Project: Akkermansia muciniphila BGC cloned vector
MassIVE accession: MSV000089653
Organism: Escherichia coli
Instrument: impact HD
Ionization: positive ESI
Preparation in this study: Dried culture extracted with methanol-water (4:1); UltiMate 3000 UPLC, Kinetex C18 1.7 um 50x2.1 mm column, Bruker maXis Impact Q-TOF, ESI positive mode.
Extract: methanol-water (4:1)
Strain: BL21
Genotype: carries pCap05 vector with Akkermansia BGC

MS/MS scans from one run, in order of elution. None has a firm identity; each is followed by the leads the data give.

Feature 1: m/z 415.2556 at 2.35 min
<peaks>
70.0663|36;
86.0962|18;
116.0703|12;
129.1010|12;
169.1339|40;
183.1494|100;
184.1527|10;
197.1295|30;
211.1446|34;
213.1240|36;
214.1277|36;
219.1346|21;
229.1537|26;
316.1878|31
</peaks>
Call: Peaks explained: 213.1240 C10H17N2O3+, 183.1494 C10H19N2O+, 169.1339 C9H17N2O+. C19H35N4O6+; most likely C19H34N4O6 as [M+H]+. No structure assigned.

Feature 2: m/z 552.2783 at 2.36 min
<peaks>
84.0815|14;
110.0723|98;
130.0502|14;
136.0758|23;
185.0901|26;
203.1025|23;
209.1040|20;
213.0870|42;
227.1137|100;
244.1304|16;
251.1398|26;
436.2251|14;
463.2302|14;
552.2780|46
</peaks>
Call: Assigned ions: 251.1398 C13H19N2O3+, 227.1137 C8H19O7+, 213.0870 C9H13N2O4+, 110.0723 C5H8N3+. Tentative composition C24H38N7O8+.

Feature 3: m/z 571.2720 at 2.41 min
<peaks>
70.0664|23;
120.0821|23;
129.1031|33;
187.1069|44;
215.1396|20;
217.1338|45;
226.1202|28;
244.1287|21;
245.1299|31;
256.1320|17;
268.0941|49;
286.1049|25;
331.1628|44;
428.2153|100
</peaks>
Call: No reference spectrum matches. Formula: undetermined. Low-mass fragments fit 129.1031 C6H13N2O+.

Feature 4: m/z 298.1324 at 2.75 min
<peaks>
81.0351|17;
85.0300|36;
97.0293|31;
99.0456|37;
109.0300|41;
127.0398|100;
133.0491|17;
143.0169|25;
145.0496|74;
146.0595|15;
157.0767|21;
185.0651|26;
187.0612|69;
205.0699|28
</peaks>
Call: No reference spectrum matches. Tentative formulas, best first: C11H24NO6S+, score 0.09. Low-mass fragments fit 157.0767 C10H9N2+, 97.0293 C5H5O2+.

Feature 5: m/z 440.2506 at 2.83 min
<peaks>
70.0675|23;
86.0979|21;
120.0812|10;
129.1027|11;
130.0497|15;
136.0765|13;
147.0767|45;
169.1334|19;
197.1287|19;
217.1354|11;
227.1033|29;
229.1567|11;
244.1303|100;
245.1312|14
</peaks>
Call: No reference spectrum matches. Formula: undetermined. Low-mass fragments fit 147.0767 C5H11N2O3+, 136.0765 C8H10NO+, 129.1027 C6H13N2O+.

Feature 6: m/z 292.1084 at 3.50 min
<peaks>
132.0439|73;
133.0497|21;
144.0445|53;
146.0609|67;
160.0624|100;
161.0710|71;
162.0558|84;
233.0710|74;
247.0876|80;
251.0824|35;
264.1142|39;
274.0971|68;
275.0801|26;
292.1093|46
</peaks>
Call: Peaks explained: 247.0876 C16H11N2O+, 233.0710 C15H9N2O+, 162.0558 C9H8NO2+, 161.0710 C9H9N2O+. Tentative composition C17H14N3O2+.

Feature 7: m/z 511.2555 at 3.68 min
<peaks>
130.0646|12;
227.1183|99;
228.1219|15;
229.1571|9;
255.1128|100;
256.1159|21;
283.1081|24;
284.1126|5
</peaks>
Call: Main product ions: 283.1081 C16H15N2O3+, 227.1183 C14H15N2O+. C27H35N4O6+; most likely C27H34N4O6 as [M+H]+. No structure assigned.

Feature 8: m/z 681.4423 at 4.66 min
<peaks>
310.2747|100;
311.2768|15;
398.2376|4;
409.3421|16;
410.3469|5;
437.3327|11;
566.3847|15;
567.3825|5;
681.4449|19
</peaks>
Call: Assigned ions: 567.3825 C34H51N2O5+, 310.2747 C19H36NO2+. Tentative composition C35H61N4O9+.

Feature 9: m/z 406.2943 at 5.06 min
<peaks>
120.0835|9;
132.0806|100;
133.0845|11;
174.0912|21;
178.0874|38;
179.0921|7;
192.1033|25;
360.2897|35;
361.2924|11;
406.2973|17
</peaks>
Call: Fragments: 178.0874 C10H12NO2+, 132.0806 C9H10N+. [M+H]+ of C24H39NO4; a weak lead is 2-[(3-dodecoxy-3-oxopropyl)amino]-3-phenylpropanoic acid, CCCCCCCCCCCCOC(=O)CCNC(Cc1ccccc1)C(=O)O or something close to it.
Structure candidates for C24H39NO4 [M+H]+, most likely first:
2-[(3-dodecoxy-3-oxopropyl)amino]-3-phenylpropanoic acid, CCCCCCCCCCCCOC(=O)CCNC(Cc1ccccc1)C(=O)O: 68%
not listed: 32%

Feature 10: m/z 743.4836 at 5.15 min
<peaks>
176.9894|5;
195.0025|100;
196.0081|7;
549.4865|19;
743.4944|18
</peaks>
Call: Composition C38H73NaO10P+; not identified further. A better scan would help confirm this.

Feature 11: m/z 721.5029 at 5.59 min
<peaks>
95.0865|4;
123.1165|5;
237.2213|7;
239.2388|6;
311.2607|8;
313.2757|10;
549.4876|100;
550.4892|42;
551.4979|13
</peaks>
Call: Main product ions: 313.2757 C19H37O3+, 239.2388 C16H31O+, 237.2213 C16H29O+, 123.1165 C9H15+, 95.0865 C7H11+. Composition C38H74O10P+; not identified further.

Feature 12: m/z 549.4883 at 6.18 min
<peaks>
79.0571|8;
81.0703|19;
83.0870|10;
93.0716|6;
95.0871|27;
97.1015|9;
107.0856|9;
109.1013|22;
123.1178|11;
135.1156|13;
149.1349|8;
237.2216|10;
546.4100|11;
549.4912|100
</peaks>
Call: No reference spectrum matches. Formula: undetermined. Low-mass fragments fit 123.1178 C9H15+, 109.1013 C8H13+, 81.0703 C6H9+.

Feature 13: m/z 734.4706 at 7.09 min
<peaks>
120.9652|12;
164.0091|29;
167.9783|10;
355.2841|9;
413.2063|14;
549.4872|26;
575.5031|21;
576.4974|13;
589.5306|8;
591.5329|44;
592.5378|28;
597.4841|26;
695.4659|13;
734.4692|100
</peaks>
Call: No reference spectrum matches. Formula: undetermined.

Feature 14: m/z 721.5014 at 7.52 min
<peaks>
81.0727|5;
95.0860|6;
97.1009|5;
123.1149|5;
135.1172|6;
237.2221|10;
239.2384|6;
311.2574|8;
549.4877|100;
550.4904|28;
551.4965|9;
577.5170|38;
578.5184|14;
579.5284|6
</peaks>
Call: Fragment formulas: 239.2384 C16H31O+, 237.2221 C16H29O+, 135.1172 C10H15+, 95.0860 C7H11+. Composition C38H74O10P+; not identified further.

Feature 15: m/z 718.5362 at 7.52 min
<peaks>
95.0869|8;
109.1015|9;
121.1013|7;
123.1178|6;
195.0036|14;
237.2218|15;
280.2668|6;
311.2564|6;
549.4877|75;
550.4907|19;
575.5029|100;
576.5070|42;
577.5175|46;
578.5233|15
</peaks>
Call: Fragments: 237.2218 C16H29O+, 123.1178 C9H15+, 121.1013 C9H13+, 109.1015 C8H13+, 95.0869 C7H11+. Composition C39H77NO8P+; not identified further.

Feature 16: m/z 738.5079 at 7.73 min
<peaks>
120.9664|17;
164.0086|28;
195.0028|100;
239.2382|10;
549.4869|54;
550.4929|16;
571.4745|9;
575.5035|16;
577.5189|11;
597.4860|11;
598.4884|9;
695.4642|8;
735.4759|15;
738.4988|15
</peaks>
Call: Tentatively the lipid PE 34:2 (C39H74NO8P, [M+Na]+). A better scan would help confirm this.
